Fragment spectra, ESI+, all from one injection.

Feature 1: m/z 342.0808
342.0811=100 = precursor; 324.0706=16 = C18H12ClFN3+ loss of H2O; 325.0547=14 = C18H11ClFN2O+ loss of NH3; 234.0486=10 = C13H10ClFN+; 297.0597=4 = C17H11ClFN2+ loss of CH3NO; 299.0749=2 = C17H13ClFN2+ loss of HNCO; 203.0374=1 = C11H8ClN2+; 109.0398=1 = C5H5N2O+; 284.0281=1 = C16H8ClFNO+ loss of C2H6N2; 127.0503=1; 314.0865=1
Result: [M+H]+ of C18H13ClFN3O; best candidate, uncertain: 4-hydroxymidazolam, Cc1ncc2n1-c1ccc(Cl)cc1C(c1ccccc1F)=NC2O. Likely class: Benzodiazepines. Estimated probability 0.61. Retention 195 s.
Candidates for C18H13ClFN3O [M+H]+, with the chance of each: 4-hydroxymidazolam, Cc1ncc2n1-c1ccc(Cl)cc1C(c1ccccc1F)=NC2O, p=0.61 | alpha-Hydroxymidazolam, OCc1ncc2n1-c1ccc(Cl)cc1C(c1ccccc1F)=NC2, p=0.06 | other, p=0.33

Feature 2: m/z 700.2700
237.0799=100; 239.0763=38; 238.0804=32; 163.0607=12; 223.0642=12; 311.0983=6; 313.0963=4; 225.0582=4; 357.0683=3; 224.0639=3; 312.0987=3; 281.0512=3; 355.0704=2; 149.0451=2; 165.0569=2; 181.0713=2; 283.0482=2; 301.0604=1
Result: Fragments with one fitting formula: 163.0607 C6H11O5+. Ranked ion formulas (unconfirmed): C38H42N3O8S+ 0.12. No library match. Retention 1191 s.

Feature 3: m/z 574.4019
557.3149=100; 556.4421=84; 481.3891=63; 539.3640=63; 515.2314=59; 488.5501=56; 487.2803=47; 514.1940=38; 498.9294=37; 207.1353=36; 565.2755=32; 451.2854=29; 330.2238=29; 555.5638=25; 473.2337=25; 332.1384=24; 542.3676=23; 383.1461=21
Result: Precursor loses H2O + NH3 to 539.3640. No confident formula. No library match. Retention 356 s.

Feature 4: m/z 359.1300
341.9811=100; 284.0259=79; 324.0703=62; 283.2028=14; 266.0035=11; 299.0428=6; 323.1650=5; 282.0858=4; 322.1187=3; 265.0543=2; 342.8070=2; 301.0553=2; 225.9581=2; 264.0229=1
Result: Ion formula probably C12H25N2O8S+. The selected precursor is its M+2 isotope peak. Retention 173 s.

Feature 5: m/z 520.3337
133.0862=100 = C6H13O3+ from *CCOCCOCCO; 177.1124=26 = C8H17O4+ from *CCOCCOCCOCCO; 326.0674=16; 344.0776=11; 131.0706=5 = C6H11O3+; 503.3071=4; 221.1388=4; 114.0662=3; 175.0971=2; 117.0912=1; 283.1755=1; 324.0708=1
Result: Likely undecaethylene glycol, OCCOCCOCCOCCOCCOCCOCCOCCOCCOCCOCCO (C22H46O12, [M+NH4]+). Likely class: Organooxygen compounds. Estimated probability 0.86. Retention 141 s.
Candidates for C22H46O12 [M+NH4]+, with the chance of each: undecaethylene glycol, OCCOCCOCCOCCOCCOCCOCCOCCOCCOCCOCCO, p=0.86 | other, p=0.14

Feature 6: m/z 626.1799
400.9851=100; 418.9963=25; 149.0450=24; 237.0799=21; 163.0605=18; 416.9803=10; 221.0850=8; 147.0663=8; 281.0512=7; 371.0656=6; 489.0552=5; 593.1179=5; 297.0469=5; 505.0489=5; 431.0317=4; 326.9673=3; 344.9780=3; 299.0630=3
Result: Fragments with one fitting formula: 163.0605 C6H11O5+, 149.0450 C5H9O5+. Often a marker: 163.0605 (hexose oxonium); isomers are possible. No confident formula. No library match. Retention 1033 s.

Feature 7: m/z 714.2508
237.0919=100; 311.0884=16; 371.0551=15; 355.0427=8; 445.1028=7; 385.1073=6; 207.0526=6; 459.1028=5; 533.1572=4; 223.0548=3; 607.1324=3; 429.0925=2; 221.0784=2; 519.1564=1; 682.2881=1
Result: Ranked ion formulas (unconfirmed): C34H40N3O14+ 0.16. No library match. Retention 1272 s.

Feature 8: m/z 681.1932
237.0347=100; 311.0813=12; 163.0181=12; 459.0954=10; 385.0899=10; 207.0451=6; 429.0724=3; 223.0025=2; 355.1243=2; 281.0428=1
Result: Ranked ion formulas (unconfirmed): C33H33N2O14+ 0.37. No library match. Retention 909 s.

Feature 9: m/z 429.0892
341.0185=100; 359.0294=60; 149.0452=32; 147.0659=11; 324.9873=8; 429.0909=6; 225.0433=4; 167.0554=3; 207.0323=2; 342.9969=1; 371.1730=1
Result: Reads as siloxane background ion. Estimated probability 0.95. Retention 1307 s.

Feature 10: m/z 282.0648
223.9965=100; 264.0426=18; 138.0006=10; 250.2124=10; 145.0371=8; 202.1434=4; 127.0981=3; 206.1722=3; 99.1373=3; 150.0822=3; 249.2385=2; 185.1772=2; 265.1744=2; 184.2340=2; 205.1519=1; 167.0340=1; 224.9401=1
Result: Ion formula probably C9H16NO7S+. This ion alone may not settle the call. Retention 174 s.

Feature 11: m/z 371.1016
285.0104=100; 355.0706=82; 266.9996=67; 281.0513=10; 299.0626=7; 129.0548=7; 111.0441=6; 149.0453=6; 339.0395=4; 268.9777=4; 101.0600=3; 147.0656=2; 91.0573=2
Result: Fragments with one fitting formula: 129.0548 C6H9O3+, 111.0441 C6H7O2+. No confident formula. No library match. Retention 715 s.

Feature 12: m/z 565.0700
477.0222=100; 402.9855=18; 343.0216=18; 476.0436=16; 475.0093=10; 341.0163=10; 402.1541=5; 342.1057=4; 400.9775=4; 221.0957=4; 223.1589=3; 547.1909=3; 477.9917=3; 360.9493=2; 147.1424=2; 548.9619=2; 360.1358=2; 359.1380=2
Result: Reads as siloxane background ion. A better scan would help confirm this. Estimated probability 0.93. Retention 1037 s.

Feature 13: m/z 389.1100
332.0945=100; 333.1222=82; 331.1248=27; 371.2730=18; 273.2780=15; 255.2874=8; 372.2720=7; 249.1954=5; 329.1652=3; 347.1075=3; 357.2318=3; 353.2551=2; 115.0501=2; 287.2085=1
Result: No confident formula. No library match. Retention 232 s.

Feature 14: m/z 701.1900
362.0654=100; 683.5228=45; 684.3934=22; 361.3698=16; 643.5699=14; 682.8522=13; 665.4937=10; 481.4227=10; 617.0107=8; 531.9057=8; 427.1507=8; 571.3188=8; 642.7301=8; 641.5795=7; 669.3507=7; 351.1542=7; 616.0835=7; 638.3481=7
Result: Ion formula probably C28H38NaO19+. Retention 177 s.

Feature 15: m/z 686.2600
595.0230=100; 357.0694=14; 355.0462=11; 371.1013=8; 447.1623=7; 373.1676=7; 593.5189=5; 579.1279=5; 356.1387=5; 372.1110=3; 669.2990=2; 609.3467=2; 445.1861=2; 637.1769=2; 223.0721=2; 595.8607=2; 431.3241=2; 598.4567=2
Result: Reads as siloxane background ion. A better scan would help confirm this. Estimated probability 0.90. Retention 996 s.

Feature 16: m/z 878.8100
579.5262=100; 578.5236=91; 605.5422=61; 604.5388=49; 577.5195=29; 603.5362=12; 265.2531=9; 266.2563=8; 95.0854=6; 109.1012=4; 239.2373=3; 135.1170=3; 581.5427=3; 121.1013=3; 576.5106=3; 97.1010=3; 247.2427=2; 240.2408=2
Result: Composition C55H106NO6+; not identified further. The selected precursor is its M+2 isotope peak. Retention 1684 s.

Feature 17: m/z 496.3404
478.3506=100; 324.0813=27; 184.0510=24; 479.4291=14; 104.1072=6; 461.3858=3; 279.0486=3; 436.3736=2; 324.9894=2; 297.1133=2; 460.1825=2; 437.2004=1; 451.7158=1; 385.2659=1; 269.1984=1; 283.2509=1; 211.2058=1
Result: Ion formula probably C24H51NO7P+. May be an in-source fragment. Some main peaks are unassigned, so the spectrum may be mixed. Retention 457 s.

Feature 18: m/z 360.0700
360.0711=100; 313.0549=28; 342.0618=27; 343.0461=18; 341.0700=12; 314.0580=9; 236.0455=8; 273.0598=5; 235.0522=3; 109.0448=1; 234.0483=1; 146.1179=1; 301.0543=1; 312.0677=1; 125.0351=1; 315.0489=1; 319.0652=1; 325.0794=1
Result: Ranked ion formulas (unconfirmed): C17H13F2N3O2P+ 0.38. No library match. Retention 184 s.

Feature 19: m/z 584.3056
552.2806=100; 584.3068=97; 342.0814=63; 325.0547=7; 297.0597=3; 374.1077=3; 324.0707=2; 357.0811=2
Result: Precursor loses CH4O to 552.2806. No confident formula. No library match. Retention 647 s.

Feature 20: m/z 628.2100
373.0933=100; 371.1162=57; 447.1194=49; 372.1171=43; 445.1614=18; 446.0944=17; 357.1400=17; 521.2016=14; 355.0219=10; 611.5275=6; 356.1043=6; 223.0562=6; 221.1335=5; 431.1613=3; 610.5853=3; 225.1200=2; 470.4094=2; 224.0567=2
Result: No confident formula. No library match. Retention 970 s.

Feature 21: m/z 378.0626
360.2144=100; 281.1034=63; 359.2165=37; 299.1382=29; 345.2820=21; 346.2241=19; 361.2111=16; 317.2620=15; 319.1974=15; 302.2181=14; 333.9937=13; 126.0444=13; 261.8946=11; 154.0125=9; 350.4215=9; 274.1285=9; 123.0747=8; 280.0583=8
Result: Composition C12H21KNO8S+; not identified further. This ion alone may not settle the call. Retention 177 s.

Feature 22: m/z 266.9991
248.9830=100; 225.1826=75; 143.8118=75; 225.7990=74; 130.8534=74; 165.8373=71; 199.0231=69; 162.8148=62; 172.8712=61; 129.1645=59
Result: Reads as inorganic or metal-containing ion. Estimated probability 0.65. Retention 1117 s.

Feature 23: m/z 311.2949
255.1513=100; 109.1013=88 = C8H13+; 151.1484=71 = C11H19+; 123.1171=54 = C9H15+; 95.0854=44 = C7H11+; 149.1328=40 = C11H17+; 111.1169=37 = C8H15+; 137.1328=37 = C10H17+; 97.1011=28 = C7H13+; 191.1798=28; 165.1640=21 = C12H21+; 311.2941=21 = precursor; 233.2267=19 = C17H29+ loss of C3H10O2; 127.1120=16 = C8H15O+; 135.1171=15 = C10H15+; 163.1484=13 = C12H19+; 177.1642=13; 205.1956=13
Result: Ion C20H39O2+, likely [M+H]+ of C20H38O2; structure open. Estimated probability 0.82. Retention 427 s.

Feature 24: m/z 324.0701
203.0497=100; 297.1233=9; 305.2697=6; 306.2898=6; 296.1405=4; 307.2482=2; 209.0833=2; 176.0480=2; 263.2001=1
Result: Ranked ion formulas (unconfirmed): C18H14NO3S+ 0.14. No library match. Retention 800 s.

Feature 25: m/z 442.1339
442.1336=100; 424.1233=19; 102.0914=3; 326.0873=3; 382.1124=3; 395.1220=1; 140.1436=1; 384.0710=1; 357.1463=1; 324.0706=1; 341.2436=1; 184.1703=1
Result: Precursor loses H2O to 424.1233, C2H4O2 to 382.1124. Fragments with one fitting formula: 140.1436 C9H18N+, 102.0914 C5H12NO+. Ranked ion formulas (unconfirmed): C19H29BrN3O4+ 0.35. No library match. Retention 181 s.

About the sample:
MS platform: LTQ Velos ETD
Preparation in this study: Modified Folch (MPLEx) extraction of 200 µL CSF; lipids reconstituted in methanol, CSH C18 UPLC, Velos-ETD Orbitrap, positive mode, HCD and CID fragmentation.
Method: lipidomics LC-MS/MS positive mode
Run type: pooled QC
Dataset: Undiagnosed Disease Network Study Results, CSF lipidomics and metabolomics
